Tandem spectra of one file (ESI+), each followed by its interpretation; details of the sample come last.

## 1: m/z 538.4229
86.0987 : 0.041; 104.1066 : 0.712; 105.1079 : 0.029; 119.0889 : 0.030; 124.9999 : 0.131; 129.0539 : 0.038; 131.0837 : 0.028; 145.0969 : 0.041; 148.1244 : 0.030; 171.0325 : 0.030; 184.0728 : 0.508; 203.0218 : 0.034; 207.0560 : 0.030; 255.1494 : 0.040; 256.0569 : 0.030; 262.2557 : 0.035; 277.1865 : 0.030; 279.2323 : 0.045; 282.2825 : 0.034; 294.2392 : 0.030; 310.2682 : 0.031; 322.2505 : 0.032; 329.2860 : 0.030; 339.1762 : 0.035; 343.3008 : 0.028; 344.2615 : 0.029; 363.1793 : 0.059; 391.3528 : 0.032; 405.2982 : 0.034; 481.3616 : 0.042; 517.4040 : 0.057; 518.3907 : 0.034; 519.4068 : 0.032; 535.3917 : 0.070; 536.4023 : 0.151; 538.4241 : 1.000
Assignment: Fragment formulas: 184.0728 C5H15NO4P+, 124.9999 C2H6O4P+, 104.1066 C5H14NO+. Tentatively the lipid LPC O-20:0 (C28H60NO6P, [M+H]+). Estimated probability 0.58. Eluted at 10.0 min.

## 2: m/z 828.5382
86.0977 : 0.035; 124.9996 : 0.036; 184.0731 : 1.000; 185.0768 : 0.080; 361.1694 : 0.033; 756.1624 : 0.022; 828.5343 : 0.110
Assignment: Tentative composition C44H79NO11P+. Likely class: Glycerophospholipids. This scan alone may not settle the call. Estimated probability 0.74. Eluted at 10.0 min.

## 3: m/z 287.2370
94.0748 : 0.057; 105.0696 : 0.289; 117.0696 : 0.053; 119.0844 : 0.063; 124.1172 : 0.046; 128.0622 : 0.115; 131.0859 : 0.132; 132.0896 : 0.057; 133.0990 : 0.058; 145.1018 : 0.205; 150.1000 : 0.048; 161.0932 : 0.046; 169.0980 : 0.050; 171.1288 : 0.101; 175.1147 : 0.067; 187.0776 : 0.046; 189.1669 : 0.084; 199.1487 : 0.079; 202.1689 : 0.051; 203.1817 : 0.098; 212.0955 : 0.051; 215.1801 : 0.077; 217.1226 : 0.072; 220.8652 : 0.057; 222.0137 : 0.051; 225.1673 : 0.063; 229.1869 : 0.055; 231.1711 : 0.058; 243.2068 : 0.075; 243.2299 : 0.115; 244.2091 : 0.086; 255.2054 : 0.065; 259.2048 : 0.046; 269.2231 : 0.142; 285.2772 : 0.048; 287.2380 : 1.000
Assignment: Precursor loses C2H4 to 259.2048. By mass alone: 117.0696 C9H9+, 105.0696 C8H9+. Formula: undetermined. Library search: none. Eluted at 10.0 min.

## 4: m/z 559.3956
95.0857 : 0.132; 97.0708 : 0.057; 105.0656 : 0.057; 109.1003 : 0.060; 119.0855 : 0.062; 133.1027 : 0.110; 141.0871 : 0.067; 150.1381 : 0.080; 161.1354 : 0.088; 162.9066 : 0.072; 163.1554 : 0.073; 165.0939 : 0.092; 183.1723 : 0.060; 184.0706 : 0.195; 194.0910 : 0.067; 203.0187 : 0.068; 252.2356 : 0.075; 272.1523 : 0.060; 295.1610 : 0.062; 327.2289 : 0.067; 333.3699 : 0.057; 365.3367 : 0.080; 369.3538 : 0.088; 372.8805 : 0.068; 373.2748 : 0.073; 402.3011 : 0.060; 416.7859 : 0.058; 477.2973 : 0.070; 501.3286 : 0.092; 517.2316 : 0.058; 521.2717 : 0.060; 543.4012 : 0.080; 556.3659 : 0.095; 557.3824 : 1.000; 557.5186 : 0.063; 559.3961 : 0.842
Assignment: Tentative composition C32H56NaO6+. This scan alone may not settle the call. Eluted at 10.0 min.

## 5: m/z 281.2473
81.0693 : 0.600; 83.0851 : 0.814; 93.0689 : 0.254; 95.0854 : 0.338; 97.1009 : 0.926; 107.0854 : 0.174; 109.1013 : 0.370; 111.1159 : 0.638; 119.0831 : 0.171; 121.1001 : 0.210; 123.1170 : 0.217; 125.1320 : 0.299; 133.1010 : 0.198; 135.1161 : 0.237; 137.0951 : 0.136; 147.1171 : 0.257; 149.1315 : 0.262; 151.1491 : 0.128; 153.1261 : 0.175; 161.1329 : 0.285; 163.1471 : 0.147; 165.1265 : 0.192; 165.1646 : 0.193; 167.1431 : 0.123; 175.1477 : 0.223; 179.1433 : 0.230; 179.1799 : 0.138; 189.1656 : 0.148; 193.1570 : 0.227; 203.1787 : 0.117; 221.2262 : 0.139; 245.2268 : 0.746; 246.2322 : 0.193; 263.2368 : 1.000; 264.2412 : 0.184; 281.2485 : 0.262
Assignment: Precursor loses H2O to 263.2368, 2 H2O to 245.2268, C2H4O2 to 221.2262. Assigned ions: 263.2368 C18H31O+, 111.1159 C8H15+, 109.1013 C8H13+, 97.1009 C7H13+, 83.0851 C6H11+, 81.0693 C6H9+. C18H33O2+; most likely C18H32O2 as [M+H]+. No structure assigned. Likely class: Fatty Acyls. Estimated probability 0.83. Eluted at 10.0 min.

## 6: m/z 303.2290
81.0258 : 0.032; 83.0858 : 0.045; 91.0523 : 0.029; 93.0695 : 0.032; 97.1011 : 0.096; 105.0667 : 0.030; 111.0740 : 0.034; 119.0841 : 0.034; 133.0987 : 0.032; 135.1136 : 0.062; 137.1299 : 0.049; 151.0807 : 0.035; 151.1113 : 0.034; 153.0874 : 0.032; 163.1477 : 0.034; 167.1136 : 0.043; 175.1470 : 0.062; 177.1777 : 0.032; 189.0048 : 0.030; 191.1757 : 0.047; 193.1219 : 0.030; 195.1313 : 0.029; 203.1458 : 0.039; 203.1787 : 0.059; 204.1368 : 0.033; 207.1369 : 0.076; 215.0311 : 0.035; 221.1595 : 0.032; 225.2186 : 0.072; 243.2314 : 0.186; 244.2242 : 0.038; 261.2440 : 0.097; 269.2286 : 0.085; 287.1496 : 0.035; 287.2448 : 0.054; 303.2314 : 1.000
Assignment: By mass alone: 163.1477 C12H19+, 151.1113 C10H15O+, 97.1011 C7H13+, 93.0695 C7H9+, 83.0858 C6H11+. Formula: undetermined. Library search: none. Eluted at 10.0 min.

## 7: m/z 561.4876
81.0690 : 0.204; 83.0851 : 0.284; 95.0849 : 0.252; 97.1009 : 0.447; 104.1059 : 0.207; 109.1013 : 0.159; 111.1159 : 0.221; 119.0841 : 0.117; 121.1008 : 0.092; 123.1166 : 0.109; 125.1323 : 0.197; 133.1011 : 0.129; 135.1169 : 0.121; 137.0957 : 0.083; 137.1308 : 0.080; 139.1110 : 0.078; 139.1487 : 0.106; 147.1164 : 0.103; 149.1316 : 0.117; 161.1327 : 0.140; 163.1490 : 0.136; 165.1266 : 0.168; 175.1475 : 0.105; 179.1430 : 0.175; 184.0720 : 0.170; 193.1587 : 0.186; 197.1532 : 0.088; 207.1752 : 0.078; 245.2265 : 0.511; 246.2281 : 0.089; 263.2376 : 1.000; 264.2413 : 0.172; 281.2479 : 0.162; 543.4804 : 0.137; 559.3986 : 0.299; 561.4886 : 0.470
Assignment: Peaks explained: 245.2265 C18H29+, 97.1009 C7H13+, 83.0851 C6H11+. The ion is C36H65O4+. Likely class: Fatty Acyls. Estimated probability 1.00. Eluted at 10.0 min.

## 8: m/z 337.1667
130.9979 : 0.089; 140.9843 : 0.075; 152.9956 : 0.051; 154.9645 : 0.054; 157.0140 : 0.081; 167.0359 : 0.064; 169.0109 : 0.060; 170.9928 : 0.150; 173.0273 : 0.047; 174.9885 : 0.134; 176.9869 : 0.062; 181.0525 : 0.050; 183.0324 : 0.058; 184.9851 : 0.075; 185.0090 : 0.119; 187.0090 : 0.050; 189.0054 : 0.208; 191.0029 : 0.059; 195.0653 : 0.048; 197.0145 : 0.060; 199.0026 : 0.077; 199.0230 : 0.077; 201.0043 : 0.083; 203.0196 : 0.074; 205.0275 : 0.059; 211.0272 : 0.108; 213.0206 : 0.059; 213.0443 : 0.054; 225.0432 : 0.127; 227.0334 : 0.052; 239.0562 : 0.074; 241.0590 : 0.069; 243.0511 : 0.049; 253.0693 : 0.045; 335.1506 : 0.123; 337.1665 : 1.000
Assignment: Likely metal adduct ion. Estimated probability 0.88. Eluted at 10.1 min.

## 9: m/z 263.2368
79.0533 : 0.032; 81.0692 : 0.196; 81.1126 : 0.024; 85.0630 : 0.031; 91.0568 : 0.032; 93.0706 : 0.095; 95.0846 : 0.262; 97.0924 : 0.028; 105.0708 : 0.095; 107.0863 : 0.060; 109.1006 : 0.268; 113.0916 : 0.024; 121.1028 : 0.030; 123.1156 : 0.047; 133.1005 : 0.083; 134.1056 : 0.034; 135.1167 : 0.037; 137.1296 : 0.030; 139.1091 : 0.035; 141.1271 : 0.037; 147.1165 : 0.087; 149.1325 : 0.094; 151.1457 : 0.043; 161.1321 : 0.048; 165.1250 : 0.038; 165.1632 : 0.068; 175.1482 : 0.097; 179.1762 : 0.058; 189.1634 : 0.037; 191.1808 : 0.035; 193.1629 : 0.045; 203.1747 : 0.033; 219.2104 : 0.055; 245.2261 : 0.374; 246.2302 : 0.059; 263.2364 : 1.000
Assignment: Precursor loses H2O to 245.2261. Assigned ions: 245.2261 C18H29+, 109.1006 C8H13+, 95.0846 C7H11+, 81.0692 C6H9+. The ion is C18H31O+. Likely class: Fatty Acyls. Estimated probability 1.00. Eluted at 10.1 min.

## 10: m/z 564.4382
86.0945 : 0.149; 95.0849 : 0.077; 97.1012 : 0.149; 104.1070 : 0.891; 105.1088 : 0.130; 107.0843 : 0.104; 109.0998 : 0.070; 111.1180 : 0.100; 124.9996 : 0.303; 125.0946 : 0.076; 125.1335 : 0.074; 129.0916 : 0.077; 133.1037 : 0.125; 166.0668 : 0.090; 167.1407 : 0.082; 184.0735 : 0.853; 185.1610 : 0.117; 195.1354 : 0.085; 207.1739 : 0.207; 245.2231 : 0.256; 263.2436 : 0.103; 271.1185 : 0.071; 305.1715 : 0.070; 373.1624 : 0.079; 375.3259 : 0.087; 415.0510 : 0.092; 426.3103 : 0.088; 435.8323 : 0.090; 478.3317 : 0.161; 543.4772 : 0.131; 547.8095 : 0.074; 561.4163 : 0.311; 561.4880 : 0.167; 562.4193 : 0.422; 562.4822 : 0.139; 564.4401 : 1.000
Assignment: Fragment formulas: 184.0735 C5H15NO4P+, 124.9996 C2H6O4P+, 104.1070 C5H14NO+. Likely the lipid LPC O-22:1 (C30H62NO6P, [M+H]+). Eluted at 10.1 min.

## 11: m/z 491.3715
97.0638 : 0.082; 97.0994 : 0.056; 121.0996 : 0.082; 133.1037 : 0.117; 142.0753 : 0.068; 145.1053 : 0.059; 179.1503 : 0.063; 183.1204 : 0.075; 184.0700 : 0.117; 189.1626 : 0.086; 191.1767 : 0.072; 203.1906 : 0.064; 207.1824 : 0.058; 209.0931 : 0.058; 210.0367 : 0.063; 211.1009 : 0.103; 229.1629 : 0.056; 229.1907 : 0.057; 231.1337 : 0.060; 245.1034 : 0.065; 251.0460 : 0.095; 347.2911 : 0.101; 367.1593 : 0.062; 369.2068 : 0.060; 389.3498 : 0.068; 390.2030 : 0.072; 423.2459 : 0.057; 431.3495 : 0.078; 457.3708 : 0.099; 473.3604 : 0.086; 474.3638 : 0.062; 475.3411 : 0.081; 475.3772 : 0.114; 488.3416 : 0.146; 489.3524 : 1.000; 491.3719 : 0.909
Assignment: The ion is C30H51O5+. This scan alone may not settle the call. Much of the strong signal is not assigned to this ion. Eluted at 10.2 min.

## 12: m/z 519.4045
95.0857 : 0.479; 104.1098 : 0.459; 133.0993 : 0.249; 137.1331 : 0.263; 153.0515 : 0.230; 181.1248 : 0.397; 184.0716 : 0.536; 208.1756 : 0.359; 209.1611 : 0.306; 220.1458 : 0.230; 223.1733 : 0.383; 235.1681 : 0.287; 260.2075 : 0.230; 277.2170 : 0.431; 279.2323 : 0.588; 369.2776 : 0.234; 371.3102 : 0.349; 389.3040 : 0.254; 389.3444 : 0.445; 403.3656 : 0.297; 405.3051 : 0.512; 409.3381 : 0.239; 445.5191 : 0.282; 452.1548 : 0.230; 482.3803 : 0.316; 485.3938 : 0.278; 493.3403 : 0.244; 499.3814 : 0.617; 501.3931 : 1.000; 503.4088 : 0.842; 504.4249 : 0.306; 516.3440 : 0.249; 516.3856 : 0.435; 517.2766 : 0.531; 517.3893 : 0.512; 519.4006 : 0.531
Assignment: Precursor loses H2O to 501.3931. By mass alone: 95.0857 C7H11+. Formula: undetermined. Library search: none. Eluted at 10.2 min.

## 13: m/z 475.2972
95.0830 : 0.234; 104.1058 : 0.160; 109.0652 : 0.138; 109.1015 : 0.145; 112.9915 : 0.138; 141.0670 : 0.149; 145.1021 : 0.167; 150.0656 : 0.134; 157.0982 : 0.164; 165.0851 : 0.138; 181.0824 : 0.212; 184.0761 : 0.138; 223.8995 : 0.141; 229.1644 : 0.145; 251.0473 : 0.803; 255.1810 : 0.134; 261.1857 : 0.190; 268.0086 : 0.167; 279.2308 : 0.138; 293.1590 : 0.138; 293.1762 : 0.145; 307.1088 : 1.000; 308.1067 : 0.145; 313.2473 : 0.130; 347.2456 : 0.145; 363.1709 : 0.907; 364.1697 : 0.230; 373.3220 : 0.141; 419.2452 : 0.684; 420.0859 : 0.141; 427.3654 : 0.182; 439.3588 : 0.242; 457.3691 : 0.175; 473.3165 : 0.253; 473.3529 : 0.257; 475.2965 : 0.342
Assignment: Fragments: 363.1709 C20H28O4P+, 307.1088 C16H20O4P+. Tentative composition C28H44O4P+. Eluted at 10.2 min.

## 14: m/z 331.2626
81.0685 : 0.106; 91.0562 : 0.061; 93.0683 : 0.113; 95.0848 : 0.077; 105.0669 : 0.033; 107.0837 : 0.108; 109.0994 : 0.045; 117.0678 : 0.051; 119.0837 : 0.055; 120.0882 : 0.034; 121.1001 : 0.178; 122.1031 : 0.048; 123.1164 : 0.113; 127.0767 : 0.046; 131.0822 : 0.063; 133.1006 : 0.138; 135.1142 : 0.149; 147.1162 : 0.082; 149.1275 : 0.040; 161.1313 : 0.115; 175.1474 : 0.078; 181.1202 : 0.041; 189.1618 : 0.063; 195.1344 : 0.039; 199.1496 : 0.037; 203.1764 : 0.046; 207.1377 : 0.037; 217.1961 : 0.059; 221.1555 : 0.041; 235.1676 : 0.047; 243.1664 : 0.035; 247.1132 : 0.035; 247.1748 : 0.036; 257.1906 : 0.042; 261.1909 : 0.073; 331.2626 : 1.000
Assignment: The ion is C22H35O2+. This scan alone may not settle the call. Eluted at 10.2 min.

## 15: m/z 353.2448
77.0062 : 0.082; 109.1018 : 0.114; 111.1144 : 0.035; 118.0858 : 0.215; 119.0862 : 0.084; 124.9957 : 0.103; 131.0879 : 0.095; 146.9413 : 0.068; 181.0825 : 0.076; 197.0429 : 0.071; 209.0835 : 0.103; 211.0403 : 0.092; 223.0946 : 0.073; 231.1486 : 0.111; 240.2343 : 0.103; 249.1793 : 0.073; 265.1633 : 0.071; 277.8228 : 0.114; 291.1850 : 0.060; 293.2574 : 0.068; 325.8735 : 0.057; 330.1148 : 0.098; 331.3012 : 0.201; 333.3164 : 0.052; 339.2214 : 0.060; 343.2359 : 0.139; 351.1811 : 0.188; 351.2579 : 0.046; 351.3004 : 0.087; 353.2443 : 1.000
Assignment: The ion is C22H34NaO2+. Another ion of the same compound would help confirm this. Much of the strong signal is not assigned to this ion. Eluted at 10.2 min.

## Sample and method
Organism or sample type: Homo sapiens
Mass spectrometer: maXis 4G
Preparation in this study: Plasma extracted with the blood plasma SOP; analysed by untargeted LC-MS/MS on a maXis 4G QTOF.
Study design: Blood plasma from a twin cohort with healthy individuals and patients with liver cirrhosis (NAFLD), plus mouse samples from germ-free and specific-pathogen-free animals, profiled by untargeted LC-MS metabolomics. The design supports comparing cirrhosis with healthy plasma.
Material: blood plasma
Clinical group: healthy
Data set: Nobel twin study blood plasma
Tags: blood, serum, twins, NAFLD, Cirrhosis
Accession: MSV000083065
